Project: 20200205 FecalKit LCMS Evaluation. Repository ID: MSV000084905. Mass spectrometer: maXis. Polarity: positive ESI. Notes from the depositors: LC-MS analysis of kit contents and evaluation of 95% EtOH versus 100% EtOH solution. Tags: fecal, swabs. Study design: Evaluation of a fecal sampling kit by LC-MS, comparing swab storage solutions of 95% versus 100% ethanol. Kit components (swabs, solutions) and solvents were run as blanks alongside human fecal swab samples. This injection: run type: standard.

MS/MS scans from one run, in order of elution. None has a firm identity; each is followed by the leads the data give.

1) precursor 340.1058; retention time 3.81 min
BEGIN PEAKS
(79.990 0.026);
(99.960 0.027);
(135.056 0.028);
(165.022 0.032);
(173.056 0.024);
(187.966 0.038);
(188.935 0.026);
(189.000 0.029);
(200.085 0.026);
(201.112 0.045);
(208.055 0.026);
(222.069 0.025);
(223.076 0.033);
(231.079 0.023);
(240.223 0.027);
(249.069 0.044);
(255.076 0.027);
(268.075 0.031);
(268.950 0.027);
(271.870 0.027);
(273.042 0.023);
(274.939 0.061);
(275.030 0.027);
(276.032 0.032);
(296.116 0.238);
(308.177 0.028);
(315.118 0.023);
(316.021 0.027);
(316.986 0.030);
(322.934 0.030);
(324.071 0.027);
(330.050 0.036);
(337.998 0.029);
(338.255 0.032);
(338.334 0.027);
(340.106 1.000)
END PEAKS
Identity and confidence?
Neutral losses: CO2 to 296.116. No confident formula. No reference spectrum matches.

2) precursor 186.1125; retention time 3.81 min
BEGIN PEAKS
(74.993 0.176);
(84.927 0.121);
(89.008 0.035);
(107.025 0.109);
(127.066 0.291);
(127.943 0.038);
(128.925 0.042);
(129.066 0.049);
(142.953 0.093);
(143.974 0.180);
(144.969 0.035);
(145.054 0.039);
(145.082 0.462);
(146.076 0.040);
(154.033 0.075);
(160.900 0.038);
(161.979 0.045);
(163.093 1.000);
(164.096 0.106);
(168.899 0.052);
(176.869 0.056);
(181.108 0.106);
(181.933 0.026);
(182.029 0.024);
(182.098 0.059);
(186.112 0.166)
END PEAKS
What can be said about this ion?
Best ion formula, uncertain: C9H16NO3+. A better scan would help confirm this. Much of the strong signal is not assigned to this ion.

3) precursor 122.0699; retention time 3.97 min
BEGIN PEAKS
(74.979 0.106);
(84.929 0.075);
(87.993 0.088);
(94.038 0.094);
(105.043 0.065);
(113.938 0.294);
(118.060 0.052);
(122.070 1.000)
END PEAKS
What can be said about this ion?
Neutral losses: NH3 to 105.043, C2H4 to 94.038. No confident formula. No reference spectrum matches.

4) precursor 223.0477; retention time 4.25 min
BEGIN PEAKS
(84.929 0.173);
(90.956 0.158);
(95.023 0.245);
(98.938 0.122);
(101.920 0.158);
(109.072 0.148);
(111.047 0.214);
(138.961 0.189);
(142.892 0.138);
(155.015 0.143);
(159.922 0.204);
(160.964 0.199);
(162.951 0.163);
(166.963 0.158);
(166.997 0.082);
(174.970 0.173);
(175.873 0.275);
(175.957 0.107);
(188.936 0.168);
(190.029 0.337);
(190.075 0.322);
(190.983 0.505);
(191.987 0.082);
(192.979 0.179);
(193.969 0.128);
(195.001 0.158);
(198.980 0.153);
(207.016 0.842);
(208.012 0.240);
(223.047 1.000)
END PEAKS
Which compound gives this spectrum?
Reads as inorganic or metal-containing ion.

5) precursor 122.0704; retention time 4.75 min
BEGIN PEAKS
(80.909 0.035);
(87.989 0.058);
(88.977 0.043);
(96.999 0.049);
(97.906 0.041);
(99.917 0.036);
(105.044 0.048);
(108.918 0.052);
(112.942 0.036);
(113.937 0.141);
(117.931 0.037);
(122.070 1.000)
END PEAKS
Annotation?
Reads as inorganic or metal-containing ion. A better scan would help confirm this.

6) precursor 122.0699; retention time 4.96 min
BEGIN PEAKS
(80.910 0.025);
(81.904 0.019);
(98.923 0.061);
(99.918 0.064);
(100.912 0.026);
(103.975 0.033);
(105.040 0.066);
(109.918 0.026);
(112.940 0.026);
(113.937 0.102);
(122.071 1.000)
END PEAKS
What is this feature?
Reads as inorganic or metal-containing ion. A better scan would help confirm this.

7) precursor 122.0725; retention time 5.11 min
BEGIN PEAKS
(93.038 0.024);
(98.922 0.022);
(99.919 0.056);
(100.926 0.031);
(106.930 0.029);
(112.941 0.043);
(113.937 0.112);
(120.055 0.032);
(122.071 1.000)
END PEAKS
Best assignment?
Reads as inorganic or metal-containing ion. A better scan would help confirm this.

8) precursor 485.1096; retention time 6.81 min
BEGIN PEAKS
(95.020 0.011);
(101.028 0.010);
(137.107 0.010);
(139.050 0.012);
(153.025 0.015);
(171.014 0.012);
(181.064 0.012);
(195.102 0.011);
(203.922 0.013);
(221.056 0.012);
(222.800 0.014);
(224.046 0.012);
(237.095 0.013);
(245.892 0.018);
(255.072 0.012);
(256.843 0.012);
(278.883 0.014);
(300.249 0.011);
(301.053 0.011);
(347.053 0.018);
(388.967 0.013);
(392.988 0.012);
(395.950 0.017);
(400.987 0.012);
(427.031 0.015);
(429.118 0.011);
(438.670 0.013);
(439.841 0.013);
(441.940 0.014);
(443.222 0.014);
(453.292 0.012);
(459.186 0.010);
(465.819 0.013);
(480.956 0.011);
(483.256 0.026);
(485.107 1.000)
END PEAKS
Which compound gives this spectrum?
Best ion formula, uncertain: C22H22NaO11+. A better scan would help confirm this.

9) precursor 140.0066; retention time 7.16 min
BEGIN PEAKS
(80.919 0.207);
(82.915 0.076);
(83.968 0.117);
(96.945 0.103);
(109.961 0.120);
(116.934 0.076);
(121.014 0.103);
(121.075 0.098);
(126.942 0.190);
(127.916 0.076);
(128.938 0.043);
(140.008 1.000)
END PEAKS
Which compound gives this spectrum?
Reads as inorganic or metal-containing ion.

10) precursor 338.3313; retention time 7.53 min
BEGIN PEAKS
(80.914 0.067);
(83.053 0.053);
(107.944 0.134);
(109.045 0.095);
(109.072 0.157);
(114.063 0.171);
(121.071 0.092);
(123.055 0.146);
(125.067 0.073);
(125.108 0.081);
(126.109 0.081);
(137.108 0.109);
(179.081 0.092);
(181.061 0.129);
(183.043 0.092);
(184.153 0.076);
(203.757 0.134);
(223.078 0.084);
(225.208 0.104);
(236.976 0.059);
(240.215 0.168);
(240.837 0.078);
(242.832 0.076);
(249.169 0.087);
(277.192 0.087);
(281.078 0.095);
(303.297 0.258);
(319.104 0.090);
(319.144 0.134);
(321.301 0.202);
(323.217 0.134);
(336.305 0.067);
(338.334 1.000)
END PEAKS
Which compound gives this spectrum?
No confident formula. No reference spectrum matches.

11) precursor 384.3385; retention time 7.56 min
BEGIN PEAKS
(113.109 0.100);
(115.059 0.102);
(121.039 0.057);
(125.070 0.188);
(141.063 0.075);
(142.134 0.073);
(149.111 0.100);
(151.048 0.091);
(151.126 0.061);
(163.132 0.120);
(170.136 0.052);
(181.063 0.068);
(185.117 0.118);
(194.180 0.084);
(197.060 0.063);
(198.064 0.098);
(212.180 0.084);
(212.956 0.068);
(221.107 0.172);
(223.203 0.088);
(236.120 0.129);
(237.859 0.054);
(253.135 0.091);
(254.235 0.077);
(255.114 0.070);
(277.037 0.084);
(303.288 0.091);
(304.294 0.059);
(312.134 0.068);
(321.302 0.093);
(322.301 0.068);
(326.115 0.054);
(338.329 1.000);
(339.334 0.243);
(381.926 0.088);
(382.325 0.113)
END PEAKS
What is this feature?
No confident formula. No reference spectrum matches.

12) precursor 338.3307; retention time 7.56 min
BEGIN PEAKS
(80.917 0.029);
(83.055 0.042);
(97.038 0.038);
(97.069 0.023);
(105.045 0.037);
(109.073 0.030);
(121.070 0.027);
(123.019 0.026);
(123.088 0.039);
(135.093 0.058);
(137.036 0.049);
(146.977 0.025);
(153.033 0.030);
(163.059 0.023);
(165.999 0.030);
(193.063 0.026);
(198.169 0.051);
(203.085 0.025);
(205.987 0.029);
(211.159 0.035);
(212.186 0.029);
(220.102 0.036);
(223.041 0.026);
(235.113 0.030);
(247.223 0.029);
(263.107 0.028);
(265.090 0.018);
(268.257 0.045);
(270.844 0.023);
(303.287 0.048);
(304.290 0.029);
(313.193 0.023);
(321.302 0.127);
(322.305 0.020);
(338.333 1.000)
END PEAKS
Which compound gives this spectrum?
Neutral losses: NH3 to 321.302. No confident formula. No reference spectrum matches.

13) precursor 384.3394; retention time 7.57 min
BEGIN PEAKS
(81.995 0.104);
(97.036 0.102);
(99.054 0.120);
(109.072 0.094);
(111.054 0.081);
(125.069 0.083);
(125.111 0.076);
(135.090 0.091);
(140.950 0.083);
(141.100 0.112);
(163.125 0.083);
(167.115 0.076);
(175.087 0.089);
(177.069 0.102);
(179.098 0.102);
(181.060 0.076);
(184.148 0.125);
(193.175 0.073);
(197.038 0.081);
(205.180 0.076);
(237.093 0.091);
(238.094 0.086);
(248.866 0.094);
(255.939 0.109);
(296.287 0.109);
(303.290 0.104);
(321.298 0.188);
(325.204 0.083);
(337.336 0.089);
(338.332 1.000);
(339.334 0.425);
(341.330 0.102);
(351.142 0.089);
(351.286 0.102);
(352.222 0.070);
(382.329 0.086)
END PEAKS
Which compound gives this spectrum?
Neutral losses: HNCO to 341.330, CH2O2 to 338.332. No confident formula. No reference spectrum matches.

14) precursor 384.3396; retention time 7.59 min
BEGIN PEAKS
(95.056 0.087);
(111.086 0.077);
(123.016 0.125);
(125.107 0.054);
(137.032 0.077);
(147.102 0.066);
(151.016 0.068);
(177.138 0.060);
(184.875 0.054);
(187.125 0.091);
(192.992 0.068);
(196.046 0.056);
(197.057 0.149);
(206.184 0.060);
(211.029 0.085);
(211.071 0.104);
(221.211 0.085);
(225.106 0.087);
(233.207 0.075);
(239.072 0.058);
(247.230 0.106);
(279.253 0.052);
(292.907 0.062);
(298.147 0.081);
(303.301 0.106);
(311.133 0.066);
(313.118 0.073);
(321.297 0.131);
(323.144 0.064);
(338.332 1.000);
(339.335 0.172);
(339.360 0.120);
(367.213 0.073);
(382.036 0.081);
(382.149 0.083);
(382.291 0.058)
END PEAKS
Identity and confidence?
Neutral losses: CH2O2 to 338.332. No confident formula. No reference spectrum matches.

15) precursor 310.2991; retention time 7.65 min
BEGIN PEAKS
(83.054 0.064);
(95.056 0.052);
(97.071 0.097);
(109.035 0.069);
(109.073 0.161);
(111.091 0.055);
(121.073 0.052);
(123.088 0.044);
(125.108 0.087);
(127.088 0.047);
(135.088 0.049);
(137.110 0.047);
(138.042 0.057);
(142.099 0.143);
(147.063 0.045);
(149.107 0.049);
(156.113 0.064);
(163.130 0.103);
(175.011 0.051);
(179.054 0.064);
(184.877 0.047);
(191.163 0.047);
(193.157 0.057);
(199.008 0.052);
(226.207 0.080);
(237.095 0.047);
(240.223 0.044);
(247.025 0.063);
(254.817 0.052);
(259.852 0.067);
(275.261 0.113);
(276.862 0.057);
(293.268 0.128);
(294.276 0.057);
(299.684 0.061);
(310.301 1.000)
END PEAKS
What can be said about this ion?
Neutral losses: H2O + NH3 to 275.261. No confident formula. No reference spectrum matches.
